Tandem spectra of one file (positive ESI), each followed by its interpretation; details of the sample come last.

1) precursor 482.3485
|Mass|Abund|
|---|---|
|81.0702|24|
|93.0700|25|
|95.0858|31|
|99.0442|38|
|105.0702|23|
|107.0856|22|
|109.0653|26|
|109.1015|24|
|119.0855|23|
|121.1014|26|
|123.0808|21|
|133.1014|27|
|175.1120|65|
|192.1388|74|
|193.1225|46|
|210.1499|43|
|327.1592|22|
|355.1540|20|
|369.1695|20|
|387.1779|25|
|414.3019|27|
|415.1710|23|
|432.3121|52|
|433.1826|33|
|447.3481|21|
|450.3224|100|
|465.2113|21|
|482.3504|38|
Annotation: Small ions: 133.1014 C10H13+, 123.0808 C8H11O+, 121.1014 C9H13+, 119.0855 C9H11+, 109.1015 C8H13+, 109.0653 C7H9O+, 107.0856 C8H11+, 105.0702 C8H9+, 99.0442 C5H7O2+, 95.0858 C7H11+, 93.0700 C7H9+, 81.0702 C6H9+. It comes off at 494 s.

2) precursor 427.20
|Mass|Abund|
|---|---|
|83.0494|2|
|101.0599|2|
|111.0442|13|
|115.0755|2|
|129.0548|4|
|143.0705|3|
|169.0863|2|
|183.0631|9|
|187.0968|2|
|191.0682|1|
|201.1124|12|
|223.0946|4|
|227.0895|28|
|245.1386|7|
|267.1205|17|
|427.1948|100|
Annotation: Small ions: 169.0863 C9H13O3+, 143.0705 C7H11O3+, 129.0548 C6H9O3+, 115.0755 C6H11O2+, 111.0442 C6H7O2+, 101.0599 C5H9O2+, 83.0494 C5H7O+. It comes off at 484 s.

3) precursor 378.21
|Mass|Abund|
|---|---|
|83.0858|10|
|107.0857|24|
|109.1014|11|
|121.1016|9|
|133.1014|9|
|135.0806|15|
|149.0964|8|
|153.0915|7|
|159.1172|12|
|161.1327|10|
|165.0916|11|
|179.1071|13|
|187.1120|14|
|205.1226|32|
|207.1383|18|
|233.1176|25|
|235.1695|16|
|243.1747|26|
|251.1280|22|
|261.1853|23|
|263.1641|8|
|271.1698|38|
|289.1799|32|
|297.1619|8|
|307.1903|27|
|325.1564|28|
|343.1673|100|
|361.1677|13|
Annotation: Small ions: 165.0916 C10H13O2+, 161.1327 C12H17+, 159.1172 C12H15+, 153.0915 C9H13O2+, 149.0964 C10H13O+, 135.0806 C9H11O+, 133.1014 C10H13+, 121.1016 C9H13+, 109.1014 C8H13+, 107.0857 C8H11+, 83.0858 C6H11+. It comes off at 506 s.

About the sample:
Source given for the study: environmental samples
Acquired on: Q Exactive
Setting: coral reef, Moorea
Material: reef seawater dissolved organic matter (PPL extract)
Extract: solid-phase extraction (PPL)
Dataset: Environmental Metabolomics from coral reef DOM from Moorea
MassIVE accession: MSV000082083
